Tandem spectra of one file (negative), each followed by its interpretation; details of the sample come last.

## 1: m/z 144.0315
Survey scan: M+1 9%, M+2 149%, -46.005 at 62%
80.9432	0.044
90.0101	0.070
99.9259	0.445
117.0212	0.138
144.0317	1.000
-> Best ion formula, uncertain: C6H2N5-. Observed at 6.3 min. Collision energy 40.

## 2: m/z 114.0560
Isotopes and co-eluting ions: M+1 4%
51.6238	0.108
65.2650	0.121
71.0141	0.399 [C3H3O2- loss of C2H5N]
114.0562	1.000 [precursor]
-> Likely formula C5H9NO2 ([M-H]-, ion C5H8NO2-). This scan alone may not settle the call. Observed at 6.3 min. Collision energy 40.

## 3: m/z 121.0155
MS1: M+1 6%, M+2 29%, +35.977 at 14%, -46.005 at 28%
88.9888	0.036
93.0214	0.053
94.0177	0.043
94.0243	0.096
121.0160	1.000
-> Best ion formula, uncertain: C4HN4O-. This scan alone may not settle the call. Observed at 6.3 min. Collision energy 40.

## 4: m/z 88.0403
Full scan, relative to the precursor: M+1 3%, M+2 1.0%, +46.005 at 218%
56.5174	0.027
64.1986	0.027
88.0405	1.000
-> The ion is C3H6NO2-. May be an in-source fragment. Observed at 6.3 min. Collision energy 40.

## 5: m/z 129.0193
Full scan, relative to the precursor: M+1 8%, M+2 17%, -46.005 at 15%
57.0347	0.102 [C3H5O- loss of C2O3]
78.6139	0.062
80.4569	0.061
85.0294	1.000 [C4H5O2- loss of CO2]
129.0196	0.117 [precursor]
-> The ion is C5H5O4-. Observed at 6.3 min. Collision energy 50.

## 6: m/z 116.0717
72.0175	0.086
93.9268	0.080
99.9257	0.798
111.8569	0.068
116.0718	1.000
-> Best ion formula, uncertain: C5H10NO2-. The spectrum may be mixed. Observed at 6.4 min. Collision energy 30.

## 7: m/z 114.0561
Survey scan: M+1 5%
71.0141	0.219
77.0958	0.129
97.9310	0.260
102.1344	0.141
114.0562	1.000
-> Likely formula C5H9NO2 ([M-H]-, ion C5H8NO2-). Observed at 6.4 min. Collision energy 40.

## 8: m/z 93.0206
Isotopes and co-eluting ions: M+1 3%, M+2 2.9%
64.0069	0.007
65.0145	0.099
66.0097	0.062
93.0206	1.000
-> Likely formula C3H2N4 ([M-H]-, ion C3HN4-). Observed at 6.4 min. Collision energy 40.

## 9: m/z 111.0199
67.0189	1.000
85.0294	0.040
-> Likely formula C4H4N2O2 ([M-H]-, ion C4H3N2O2-). The spectrum may be mixed. Observed at 6.4 min. Collision energy 30.

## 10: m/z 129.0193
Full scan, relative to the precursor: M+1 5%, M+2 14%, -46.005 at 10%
67.0192	0.046 [C4H3O- loss of CH2O3]
67.4028	0.042
85.0295	1.000 [C4H5O2- loss of CO2]
129.0201	0.088 [precursor]
-> The ion is C5H5O4-. Observed at 6.4 min. Collision energy 50.

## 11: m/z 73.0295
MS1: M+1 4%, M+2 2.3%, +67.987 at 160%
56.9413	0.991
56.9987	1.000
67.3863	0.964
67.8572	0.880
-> The ion is C3H5O2-. May be an in-source fragment. Much of the strong signal is not assigned to this ion. Observed at 6.4 min. Collision energy 20.

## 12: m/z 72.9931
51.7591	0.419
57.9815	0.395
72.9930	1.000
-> The ion is C2HO3-. This ion alone may not settle the call. The spectrum may be mixed. Observed at 6.5 min. Collision energy 30.

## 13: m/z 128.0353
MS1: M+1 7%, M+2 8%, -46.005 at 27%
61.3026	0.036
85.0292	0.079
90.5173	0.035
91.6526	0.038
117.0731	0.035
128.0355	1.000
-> The ion is C5H6NO3-. This scan alone may not settle the call. Observed at 6.5 min. Collision energy 20.

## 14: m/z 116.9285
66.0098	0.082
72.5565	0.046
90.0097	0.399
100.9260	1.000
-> Likely inorganic or metal-containing ion. This scan alone may not settle the call. Observed at 6.5 min. Collision energy 40.

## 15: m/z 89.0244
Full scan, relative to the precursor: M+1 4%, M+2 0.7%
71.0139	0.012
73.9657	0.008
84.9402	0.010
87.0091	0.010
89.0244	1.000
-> Likely formula C3H6O3 ([M-H]-, ion C3H5O3-). Observed at 6.5 min. Collision energy 30.

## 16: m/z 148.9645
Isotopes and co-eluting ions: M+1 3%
66.0098	0.043
78.9591	0.715 [O3P- loss of C3H2O2]
148.9647	1.000 [precursor]
-> Likely formula C3H3O5P ([M-H]-, ion C3H2O5P-). Observed at 6.5 min. Collision energy 40.
Chance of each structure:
  Phosphoenolpyruvate, C=C(OP(=O)(O)O)C(=O)O as [M-H-H2O]-: 0.09
  2-oxo-3-phosphopropanoic acid, O=C(O)C(=O)CP(=O)=O as [M-H]-: 0.03
  not listed: 0.88

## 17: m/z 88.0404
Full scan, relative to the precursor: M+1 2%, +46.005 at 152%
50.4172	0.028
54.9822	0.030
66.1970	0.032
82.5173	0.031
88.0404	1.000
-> The ion is C3H6NO2-. May be an in-source fragment. Observed at 6.6 min. Collision energy 40.

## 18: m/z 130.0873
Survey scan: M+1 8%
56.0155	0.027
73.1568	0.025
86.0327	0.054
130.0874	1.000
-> The ion is C6H12NO2-. This scan alone may not settle the call. Observed at 6.6 min. Collision energy 20.

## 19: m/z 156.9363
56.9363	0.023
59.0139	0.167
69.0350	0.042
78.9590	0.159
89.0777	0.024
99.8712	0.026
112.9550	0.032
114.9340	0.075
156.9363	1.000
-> No annotation. The spectrum may be mixed. Observed at 6.6 min. Collision energy 40.

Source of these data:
MS platform: Thermo Orbitrap Exploris 120
Preparation in this study: Colon (25 mg) homogenised in cold 80% methanol, dried, reconstituted; HILIC ( Premier ZHILIC) on Orbitrap Exploris 120, negative ESI, m/z 70-1050, pooled QC runs.
Run type: pooled QC
Sample metadata: material: Colon; chromatography: HILIC; Premier ZHILIC column (2.1 × 100 mm, 1.7 μm)
Data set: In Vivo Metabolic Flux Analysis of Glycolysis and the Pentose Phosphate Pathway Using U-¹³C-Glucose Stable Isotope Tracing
